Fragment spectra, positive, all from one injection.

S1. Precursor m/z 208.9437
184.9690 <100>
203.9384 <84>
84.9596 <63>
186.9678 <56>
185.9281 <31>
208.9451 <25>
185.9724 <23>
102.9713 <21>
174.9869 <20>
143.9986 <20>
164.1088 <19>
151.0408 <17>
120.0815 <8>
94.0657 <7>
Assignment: Likely inorganic or metal-containing ion. Confidence 0.80. Retention 24 s.

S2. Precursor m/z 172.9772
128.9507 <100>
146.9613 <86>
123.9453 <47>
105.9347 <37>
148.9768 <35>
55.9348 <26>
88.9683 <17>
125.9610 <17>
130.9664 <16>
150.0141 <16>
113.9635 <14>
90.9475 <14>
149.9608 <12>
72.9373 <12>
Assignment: Likely inorganic or metal-containing ion. Confidence 0.80. Retention 25 s.

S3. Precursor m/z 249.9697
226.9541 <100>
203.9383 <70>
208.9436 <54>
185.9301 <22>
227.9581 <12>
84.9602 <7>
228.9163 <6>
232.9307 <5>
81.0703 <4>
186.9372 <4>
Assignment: Likely inorganic or metal-containing ion. Confidence 0.80. Retention 25 s.

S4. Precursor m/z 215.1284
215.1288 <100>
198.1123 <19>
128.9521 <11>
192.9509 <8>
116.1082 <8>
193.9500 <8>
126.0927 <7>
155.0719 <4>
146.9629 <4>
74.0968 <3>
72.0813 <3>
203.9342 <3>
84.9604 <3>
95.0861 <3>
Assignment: Best ion formula, uncertain: C11H19O4+. Another ion of the same compound would help confirm this. Retention 27 s.

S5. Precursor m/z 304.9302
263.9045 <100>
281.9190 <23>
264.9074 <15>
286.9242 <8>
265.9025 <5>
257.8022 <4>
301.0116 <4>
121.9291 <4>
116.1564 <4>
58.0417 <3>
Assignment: Likely inorganic or metal-containing ion. Confidence 0.80. Retention 27 s.

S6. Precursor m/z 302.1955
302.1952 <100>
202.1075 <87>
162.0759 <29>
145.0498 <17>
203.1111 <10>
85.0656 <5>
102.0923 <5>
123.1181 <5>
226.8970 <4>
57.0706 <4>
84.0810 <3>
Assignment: Likely CC1(C)CC(O)CC(C)(C)N1CCOC(=O)CCC(=O)O (C15H27NO5, [M+H]+). Confidence 0.73. Retention 27 s.
Structure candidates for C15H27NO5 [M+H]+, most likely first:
  CC1(C)CC(O)CC(C)(C)N1CCOC(=O)CCC(=O)O (0.73)
  other (0.27)
Peaks:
  302.1952 = precursor
  202.1075 = C9H16NO4+
  162.0759 = C6H12NO4+
  145.0498 = C6H9O4+ (*CCOC(=O)CCC(=O)O)
  123.1181 = C9H15+
  102.0923 = C5H12NO+
  85.0656 = C5H9O+
  57.0706 = C4H9+

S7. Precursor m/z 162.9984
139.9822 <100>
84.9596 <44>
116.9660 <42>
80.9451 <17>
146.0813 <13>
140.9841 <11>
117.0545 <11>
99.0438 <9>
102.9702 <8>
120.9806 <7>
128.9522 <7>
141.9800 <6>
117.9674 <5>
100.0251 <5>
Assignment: Likely inorganic or metal-containing ion. A better scan would help confirm this. Confidence 0.62. Retention 28 s.

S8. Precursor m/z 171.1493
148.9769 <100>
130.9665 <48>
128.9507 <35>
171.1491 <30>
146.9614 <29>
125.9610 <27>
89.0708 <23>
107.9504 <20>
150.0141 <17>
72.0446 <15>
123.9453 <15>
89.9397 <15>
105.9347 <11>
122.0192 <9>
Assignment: Best ion formula, uncertain: C9H19N2O+. A better scan would help confirm this. Some main peaks are unassigned, so the spectrum may be mixed. Retention 29 s.

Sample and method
Acquired on: Q Exactive
Method: C18 RP-UHPLC, positive mode, Q Exactive
Run type: blank
Dataset: ONR HumanStudy
